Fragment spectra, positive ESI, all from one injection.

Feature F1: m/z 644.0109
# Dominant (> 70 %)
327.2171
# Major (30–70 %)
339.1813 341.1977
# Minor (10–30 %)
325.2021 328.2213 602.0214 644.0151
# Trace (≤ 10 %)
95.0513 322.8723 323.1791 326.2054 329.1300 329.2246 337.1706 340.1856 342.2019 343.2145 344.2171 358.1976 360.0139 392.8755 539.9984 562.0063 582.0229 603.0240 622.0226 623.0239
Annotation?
Likely inorganic or metal-containing ion. This scan alone may not settle the call. Retention 8 s.

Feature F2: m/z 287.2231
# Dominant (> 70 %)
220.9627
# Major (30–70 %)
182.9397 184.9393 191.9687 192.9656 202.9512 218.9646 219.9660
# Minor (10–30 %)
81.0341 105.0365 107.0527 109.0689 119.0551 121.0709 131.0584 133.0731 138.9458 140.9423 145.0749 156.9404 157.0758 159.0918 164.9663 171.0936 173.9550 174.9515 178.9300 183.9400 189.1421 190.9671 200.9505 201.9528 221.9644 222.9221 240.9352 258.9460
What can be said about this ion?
Small ions: 157.0758 C10H9N2+. Retention 12 s.

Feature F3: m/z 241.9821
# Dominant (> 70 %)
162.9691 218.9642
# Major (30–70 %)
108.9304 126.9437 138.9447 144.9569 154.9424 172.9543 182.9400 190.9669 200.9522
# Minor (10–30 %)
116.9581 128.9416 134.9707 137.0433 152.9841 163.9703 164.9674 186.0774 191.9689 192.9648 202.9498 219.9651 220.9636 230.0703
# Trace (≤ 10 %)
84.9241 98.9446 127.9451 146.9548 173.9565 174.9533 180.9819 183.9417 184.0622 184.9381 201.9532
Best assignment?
Likely inorganic or metal-containing ion. Retention 12 s.

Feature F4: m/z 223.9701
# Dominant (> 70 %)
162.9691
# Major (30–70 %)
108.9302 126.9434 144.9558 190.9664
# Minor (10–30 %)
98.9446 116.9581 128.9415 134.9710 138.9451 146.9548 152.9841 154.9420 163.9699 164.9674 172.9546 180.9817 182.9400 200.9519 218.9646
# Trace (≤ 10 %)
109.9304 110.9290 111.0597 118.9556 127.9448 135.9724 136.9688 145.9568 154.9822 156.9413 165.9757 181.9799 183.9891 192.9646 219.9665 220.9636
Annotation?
Likely inorganic or metal-containing ion. Retention 13 s.

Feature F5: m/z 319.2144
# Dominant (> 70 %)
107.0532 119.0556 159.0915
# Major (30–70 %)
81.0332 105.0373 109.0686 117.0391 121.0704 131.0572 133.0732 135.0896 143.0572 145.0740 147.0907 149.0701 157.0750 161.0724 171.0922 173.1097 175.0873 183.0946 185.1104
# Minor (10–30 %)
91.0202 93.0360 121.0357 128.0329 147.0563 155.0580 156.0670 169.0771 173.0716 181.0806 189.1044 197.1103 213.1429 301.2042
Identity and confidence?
Neutral losses: H2O to 301.2042. Small ions: 171.0922 C11H11N2+, 81.0332 C5H5O+. Retention 48 s.

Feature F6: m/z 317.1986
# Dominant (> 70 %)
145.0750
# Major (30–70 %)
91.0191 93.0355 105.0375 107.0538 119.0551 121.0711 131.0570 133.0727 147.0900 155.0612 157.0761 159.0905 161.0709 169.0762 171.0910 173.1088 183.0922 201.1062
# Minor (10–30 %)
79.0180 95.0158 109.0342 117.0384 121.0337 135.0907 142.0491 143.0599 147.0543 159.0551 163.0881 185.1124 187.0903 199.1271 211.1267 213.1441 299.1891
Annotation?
Small ions: 157.0761 C10H9N2+, 143.0599 C9H7N2+, 79.0180 C5H3O+. Retention 51 s.

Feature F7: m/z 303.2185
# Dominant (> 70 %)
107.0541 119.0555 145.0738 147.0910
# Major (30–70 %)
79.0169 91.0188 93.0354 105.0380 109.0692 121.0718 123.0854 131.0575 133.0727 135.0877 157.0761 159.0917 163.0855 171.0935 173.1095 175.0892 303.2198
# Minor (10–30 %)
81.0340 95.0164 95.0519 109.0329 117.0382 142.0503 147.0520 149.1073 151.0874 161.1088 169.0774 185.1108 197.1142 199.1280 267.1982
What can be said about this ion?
Small ions: 157.0761 C10H9N2+, 149.1073 C9H13N2+, 81.0340 C5H5O+. Retention 54 s.

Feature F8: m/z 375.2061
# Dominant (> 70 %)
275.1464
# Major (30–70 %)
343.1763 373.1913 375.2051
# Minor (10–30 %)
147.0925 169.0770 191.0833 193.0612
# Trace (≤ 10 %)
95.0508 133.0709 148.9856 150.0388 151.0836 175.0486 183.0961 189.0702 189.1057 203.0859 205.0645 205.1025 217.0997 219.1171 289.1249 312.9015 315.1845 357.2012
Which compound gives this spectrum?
Tentative composition C24H27N2O2+. This scan alone may not settle the call. Some main peaks are unassigned, so the spectrum may be mixed. Retention 63 s.

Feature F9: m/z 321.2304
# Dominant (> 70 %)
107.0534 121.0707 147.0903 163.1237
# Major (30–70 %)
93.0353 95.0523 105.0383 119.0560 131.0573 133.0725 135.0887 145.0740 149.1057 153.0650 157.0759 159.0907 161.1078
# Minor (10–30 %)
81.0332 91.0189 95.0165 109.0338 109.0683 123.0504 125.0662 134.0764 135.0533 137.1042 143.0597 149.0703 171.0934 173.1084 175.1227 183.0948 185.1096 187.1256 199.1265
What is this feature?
Small ions: 157.0759 C10H9N2+, 81.0332 C5H5O+. Retention 68 s.

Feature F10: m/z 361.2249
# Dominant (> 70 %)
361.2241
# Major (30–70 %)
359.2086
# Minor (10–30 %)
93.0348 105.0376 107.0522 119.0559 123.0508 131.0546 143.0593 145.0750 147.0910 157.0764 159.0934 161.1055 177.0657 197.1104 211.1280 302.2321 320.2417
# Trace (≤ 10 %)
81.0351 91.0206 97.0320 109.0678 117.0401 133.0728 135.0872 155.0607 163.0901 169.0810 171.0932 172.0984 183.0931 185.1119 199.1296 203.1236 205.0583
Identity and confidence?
Small ions: 157.0764 C10H9N2+, 155.0607 C10H7N2+. Retention 114 s.

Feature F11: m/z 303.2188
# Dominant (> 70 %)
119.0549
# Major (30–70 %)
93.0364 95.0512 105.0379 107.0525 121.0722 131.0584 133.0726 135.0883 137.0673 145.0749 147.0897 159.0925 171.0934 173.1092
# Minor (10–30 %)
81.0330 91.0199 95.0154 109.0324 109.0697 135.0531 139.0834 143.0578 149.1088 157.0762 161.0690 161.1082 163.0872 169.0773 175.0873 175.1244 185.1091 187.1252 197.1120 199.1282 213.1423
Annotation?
Small ions: 157.0762 C10H9N2+. Retention 127 s.

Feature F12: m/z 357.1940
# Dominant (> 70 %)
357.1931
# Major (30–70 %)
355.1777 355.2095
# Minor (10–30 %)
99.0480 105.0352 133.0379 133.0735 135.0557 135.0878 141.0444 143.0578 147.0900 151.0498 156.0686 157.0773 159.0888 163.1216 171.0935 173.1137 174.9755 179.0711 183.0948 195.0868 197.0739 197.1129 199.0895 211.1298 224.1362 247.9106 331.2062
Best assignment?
Small ions: 151.0498 C7H7N2O2+, 141.0444 C9H5N2+. Retention 128 s.

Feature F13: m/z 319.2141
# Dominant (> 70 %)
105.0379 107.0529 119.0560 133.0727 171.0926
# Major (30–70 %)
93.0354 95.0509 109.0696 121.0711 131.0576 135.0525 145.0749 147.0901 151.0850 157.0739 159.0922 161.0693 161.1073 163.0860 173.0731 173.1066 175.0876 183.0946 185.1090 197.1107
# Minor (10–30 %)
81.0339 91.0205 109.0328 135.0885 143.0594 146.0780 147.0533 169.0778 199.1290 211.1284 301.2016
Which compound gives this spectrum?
Small ions: 81.0339 C5H5O+. Retention 130 s.

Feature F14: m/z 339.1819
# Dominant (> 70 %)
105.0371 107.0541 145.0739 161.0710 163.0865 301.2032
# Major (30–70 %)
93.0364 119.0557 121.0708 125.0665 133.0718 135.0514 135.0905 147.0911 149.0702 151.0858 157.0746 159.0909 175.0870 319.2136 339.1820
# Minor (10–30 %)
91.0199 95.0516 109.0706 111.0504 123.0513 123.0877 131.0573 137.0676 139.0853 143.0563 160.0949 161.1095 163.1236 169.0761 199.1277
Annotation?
No annotation. Retention 131 s.

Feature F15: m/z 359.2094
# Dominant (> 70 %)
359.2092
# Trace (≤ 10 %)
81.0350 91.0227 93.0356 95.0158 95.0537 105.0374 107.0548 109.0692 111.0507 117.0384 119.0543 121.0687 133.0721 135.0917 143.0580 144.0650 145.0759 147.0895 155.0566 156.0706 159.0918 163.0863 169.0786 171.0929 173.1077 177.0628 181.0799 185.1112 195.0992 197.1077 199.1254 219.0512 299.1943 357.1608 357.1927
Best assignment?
Small ions: 145.0759 C9H9N2+, 144.0650 C6H10NO3+. Retention 134 s.

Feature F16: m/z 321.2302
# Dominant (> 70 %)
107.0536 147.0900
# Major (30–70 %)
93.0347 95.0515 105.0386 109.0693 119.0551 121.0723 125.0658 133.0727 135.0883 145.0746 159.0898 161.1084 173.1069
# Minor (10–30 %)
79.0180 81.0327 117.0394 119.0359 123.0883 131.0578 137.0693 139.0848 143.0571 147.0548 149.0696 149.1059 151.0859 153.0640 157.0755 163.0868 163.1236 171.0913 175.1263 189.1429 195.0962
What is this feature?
Small ions: 171.0913 C11H11N2+, 157.0755 C10H9N2+, 79.0180 C5H3O+. Retention 143 s.

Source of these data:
Organism or sample type: Sarcophyton glaucum
Acquired on: maXis
Extract: dichloromethane-methanol (1:1)
Method: C18 reverse phase, ESI positive, maXis
Setting: Pinchers
Latitude and longitude as deposited: 7.34 N, 134.43 E
Strain: S. glaucum clade D
Material: soft coral crude extract
Project: Sarcophyton coral samples from Palau
